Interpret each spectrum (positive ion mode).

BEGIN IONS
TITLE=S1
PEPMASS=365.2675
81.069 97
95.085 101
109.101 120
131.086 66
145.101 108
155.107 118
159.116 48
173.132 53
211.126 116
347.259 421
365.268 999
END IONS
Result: The ion is C22H37O4+. RT 793 s.
Ranked candidates for C22H36O4 [M+H]+: 0.23 Ciprostene (calcium salt), CCCCCC(O)C=CC1C(O)CC2(C)CC(=CCCCC(=O)O)CC12; 0.77 other
Fragment ions: 81.069 = C6H9+; 95.085 = C7H11+; 109.101 = C8H13+; 145.101 = C11H13+; 155.107 = C9H15O2+; 159.116 = C12H15+; 173.132 = C13H17+; 365.268 = precursor

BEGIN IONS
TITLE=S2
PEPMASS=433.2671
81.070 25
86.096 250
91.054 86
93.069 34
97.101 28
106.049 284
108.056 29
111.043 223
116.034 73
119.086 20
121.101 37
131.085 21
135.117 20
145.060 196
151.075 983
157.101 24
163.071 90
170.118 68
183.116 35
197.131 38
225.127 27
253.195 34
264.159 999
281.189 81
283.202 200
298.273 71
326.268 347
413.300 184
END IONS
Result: Small ions: 170.118 C9H16NO2+, 145.060 C5H9N2O3+, 116.034 C4H6NO3+, 106.049 C3H8NO3+, 91.054 C7H7+, 86.096 C5H12N+. Possible markers: 86.096 (leucine or isoleucine immonium). Candidate ion formulas, none certain: C24H37N2O5+ 0.11. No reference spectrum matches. RT 768 s.

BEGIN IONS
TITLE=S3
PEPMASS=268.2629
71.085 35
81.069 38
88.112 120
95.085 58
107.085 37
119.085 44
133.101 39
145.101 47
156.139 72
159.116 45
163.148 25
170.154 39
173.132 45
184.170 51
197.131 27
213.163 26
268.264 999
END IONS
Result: Likely formula C17H33NO ([M+H]+, ion C17H34NO+). RT 833 s.
Fragment ions: 71.085 = C5H11+; 81.069 = C6H9+; 88.112 = C5H14N+; 95.085 = C7H11+; 107.085 = C8H11+; 119.085 = C9H11+; 133.101 = C10H13+; 156.139 = C9H18NO+; 170.154 = C10H20NO+ (C7H14 lost); 184.170 = C11H22NO+ (C6H12 lost); 268.264 = precursor

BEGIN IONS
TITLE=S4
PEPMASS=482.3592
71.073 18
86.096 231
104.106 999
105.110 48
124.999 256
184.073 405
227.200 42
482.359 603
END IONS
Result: Probably LPC O-16:0, C24H52NO6P, as [M+H]+. RT 809 s.
Fragment ions: 86.096 = C5H12N+; 104.106 = C5H14NO+; 124.999 = C2H6O4P+; 184.073 = C5H15NO4P+; 227.200 = C14H27O2+; 482.359 = precursor

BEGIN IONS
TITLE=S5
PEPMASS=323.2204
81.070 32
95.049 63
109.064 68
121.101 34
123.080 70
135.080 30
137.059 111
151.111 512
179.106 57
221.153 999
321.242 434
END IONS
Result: Likely formula C19H30O4 ([M+H]+, ion C19H31O4+). RT 770 s.
Ranked candidates for C19H30O4 [M+H]+: 0.46 Rapanone, CCCCCCCCCCCCCC1=C(O)C(=O)C=C(O)C1=O; 0.54 other
Fragment ions: 95.049 = C6H7O+; 109.064 = C7H9O+; 123.080 = C8H11O+; 137.059 = C8H9O2+; 151.111 = C10H15O+; 179.106 = C11H15O2+; 221.153 = C14H21O2+

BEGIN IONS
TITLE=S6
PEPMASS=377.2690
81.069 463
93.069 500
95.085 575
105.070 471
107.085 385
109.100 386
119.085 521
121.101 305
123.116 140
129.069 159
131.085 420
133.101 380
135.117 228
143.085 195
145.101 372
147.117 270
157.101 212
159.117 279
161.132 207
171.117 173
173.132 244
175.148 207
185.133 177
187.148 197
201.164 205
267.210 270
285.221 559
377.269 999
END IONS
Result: Probably MG 20:5, C23H36O4, as [M+H]+. RT 845 s.
Fragment ions: 81.069 = C6H9+; 93.069 = C7H9+; 95.085 = C7H11+; 105.070 = C8H9+; 107.085 = C8H11+; 109.100 = C8H13+; 119.085 = C9H11+; 121.101 = C9H13+; 123.116 = C9H15+; 129.069 = C10H9+; 131.085 = C10H11+; 133.101 = C10H13+; 135.117 = C10H15+; 143.085 = C11H11+; 145.101 = C11H13+; 147.117 = C11H15+; 157.101 = C12H13+; 159.117 = C12H15+; 161.132 = C12H17+; 171.117 = C13H15+; 173.132 = C13H17+; 175.148 = C13H19+; 187.148 = C14H19+; 201.164 = C15H21+; 267.210 = C20H27+; 285.221 = C20H29O+ (C3H8O3 lost); 377.269 = precursor

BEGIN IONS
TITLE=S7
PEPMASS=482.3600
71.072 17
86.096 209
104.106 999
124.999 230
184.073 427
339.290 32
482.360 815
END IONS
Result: Probably LPC O-16:0, C24H52NO6P, as [M+H]+. RT 794 s.
Fragment ions: 86.096 = C5H12N+; 104.106 = C5H14NO+; 124.999 = C2H6O4P+; 184.073 = C5H15NO4P+; 482.360 = precursor

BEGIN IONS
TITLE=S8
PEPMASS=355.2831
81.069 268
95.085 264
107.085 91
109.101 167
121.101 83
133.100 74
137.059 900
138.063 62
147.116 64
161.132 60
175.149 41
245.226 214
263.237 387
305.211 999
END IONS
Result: The ion is C21H39O4+. RT 785 s.
Fragment ions: 81.069 = C6H9+; 95.085 = C7H11+; 107.085 = C8H11+; 109.101 = C8H13+; 121.101 = C9H13+; 133.100 = C10H13+; 137.059 = C8H9O2+; 147.116 = C11H15+; 161.132 = C12H17+; 175.149 = C13H19+; 245.226 = C18H29+; 263.237 = C18H31O+ (C3H8O3 lost)

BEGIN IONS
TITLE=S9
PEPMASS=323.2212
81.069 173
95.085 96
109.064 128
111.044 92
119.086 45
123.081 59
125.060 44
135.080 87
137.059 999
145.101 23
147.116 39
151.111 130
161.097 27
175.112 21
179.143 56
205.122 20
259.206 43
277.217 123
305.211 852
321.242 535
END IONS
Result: Likely formula C19H30O4 ([M+H]+, ion C19H31O4+). RT 782 s.
Fragment ions: 81.069 = C6H9+; 95.085 = C7H11+; 109.064 = C7H9O+; 111.044 = C6H7O2+; 119.086 = C9H11+; 123.081 = C8H11O+; 125.060 = C7H9O2+; 135.080 = C9H11O+; 137.059 = C8H9O2+; 151.111 = C10H15O+; 179.143 = C12H19O+; 305.211 = C19H29O3+ (H2O lost)

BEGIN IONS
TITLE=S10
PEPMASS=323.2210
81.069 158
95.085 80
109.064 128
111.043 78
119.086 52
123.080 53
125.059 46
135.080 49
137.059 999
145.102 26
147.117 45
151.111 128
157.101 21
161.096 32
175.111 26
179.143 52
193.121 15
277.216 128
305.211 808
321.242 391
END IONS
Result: Likely formula C19H30O4 ([M+H]+, ion C19H31O4+). RT 785 s.
Fragment ions: 81.069 = C6H9+; 95.085 = C7H11+; 109.064 = C7H9O+; 111.043 = C6H7O2+; 119.086 = C9H11+; 123.080 = C8H11O+; 125.059 = C7H9O2+; 135.080 = C9H11O+; 137.059 = C8H9O2+; 147.117 = C11H15+; 151.111 = C10H15O+; 179.143 = C12H19O+; 277.216 = C18H29O2+ (CH2O2 lost); 305.211 = C19H29O3+ (H2O lost)

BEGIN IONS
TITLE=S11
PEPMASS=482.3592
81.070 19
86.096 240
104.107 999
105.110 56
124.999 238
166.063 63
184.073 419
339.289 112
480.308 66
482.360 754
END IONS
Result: Probably LPC O-16:0, C24H52NO6P, as [M+H]+. RT 789 s.
Fragment ions: 86.096 = C5H12N+; 104.107 = C5H14NO+; 124.999 = C2H6O4P+; 166.063 = C5H13NO3P+; 184.073 = C5H15NO4P+; 339.289 = C21H39O3+; 482.360 = precursor

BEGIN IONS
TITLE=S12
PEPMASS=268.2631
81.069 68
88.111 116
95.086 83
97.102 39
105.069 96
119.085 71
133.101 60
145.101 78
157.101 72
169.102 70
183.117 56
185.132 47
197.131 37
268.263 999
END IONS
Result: Tentative composition C17H34NO+. RT 832 s.
Fragment ions: 81.069 = C6H9+; 88.111 = C5H14N+; 95.086 = C7H11+; 97.102 = C7H13+; 105.069 = C8H9+; 119.085 = C9H11+; 133.101 = C10H13+; 268.263 = precursor

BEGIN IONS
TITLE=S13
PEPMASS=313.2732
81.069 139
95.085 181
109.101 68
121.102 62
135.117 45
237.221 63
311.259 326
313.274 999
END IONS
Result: Likely formula C19H36O3 ([M+H]+, ion C19H37O3+). RT 756 s.
Fragment ions: 81.069 = C6H9+; 95.085 = C7H11+; 109.101 = C8H13+; 121.102 = C9H13+; 135.117 = C10H15+; 237.221 = C16H29O+ (C3H8O2 lost); 313.274 = precursor

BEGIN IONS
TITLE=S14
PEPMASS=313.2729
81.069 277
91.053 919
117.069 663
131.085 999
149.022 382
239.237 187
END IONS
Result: Likely formula C19H36O3 ([M+H]+, ion C19H37O3+). RT 797 s.
Fragment ions: 81.069 = C6H9+; 91.053 = C7H7+; 117.069 = C9H9+; 131.085 = C10H11+; 239.237 = C16H31O+ (C3H6O2 lost)

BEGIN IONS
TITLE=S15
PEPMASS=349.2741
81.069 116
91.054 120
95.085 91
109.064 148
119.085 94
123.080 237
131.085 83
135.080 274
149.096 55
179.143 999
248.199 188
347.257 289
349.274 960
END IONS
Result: Tentative composition C22H37O3+. RT 844 s.
Ranked candidates for C22H36O3 [M+H]+: 0.39 12,15-Epoxy-13,14-dimethyleicosa-10,12,14-trienoic acid, CCCCCc1oc(C=CCCCCCCCCC(=O)O)c(C)c1C; 0.03 C=CCC1(C(C)C)CCC(C)(C(O)CC(=O)C(C)=CCCC(=C)C)O1; 0.58 other
Fragment ions: 81.069 = C6H9+; 91.054 = C7H7+; 95.085 = C7H11+; 109.064 = C7H9O+; 119.085 = C9H11+; 123.080 = C8H11O+; 131.085 = C10H11+; 135.080 = C9H11O+; 149.096 = C10H13O+; 179.143 = C12H19O+; 349.274 = precursor

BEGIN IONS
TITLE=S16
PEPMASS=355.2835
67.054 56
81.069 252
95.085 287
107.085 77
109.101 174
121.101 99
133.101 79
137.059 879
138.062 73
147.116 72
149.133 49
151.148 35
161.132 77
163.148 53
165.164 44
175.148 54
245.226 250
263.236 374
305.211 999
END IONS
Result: The ion is C21H39O4+. RT 783 s.
Fragment ions: 67.054 = C5H7+; 81.069 = C6H9+; 95.085 = C7H11+; 107.085 = C8H11+; 109.101 = C8H13+; 121.101 = C9H13+; 133.101 = C10H13+; 137.059 = C8H9O2+; 147.116 = C11H15+; 161.132 = C12H17+; 163.148 = C12H19+; 165.164 = C12H21+; 175.148 = C13H19+; 245.226 = C18H29+; 263.236 = C18H31O+ (C3H8O3 lost)

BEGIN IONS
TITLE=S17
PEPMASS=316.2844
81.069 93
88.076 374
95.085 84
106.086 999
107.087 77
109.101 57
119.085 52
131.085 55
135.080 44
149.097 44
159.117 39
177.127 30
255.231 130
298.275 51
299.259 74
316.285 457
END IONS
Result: [M+H]+ of C18H37NO3; probably N,N-bis(2-hydroxyethyl)tetradecanamide, CCCCCCCCCCCCCC(=O)N(CCO)CCO or a near isomer. Likely class: Fatty Acyls. RT 764 s.
Ranked candidates for C18H37NO3 [M+H]+: 0.71 N,N-bis(2-hydroxyethyl)tetradecanamide, CCCCCCCCCCCCCC(=O)N(CCO)CCO; 0.29 other
Fragment ions: 81.069 = C6H9+; 88.076 = C4H10NO+; 95.085 = C7H11+; 106.086 = C4H12NO2+; 109.101 = C8H13+; 119.085 = C9H11+; 131.085 = C10H11+; 135.080 = C9H11O+; 149.097 = C10H13O+; 255.231 = C16H31O2+ (C2H7NO lost); 316.285 = precursor

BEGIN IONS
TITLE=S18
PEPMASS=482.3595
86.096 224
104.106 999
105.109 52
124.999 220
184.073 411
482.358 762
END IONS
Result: Probably LPC O-16:0, C24H52NO6P, as [M+H]+. RT 811 s.
Fragment ions: 86.096 = C5H12N+; 104.106 = C5H14NO+; 124.999 = C2H6O4P+; 184.073 = C5H15NO4P+; 482.358 = precursor

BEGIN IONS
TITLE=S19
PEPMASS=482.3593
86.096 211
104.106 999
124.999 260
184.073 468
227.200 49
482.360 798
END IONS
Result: Probably LPC O-16:0, C24H52NO6P, as [M+H]+. RT 808 s.
Fragment ions: 86.096 = C5H12N+; 104.106 = C5H14NO+; 124.999 = C2H6O4P+; 184.073 = C5H15NO4P+; 227.200 = C14H27O2+; 482.360 = precursor

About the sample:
Organism: Dichothrix
MS platform: impact II
Preparation in this study: Organic extracts (MeOH; BuOH and EtOAc fractions of Dichothrix) analyzed by LC-MS/MS on a Bruker impact II.
Run details: extract: ethyl acetate
Dataset: Sea Urchin Feeding studies
Tags: cyanobacteria, algae, sea urchin, molassamide, dictyol B
Accession: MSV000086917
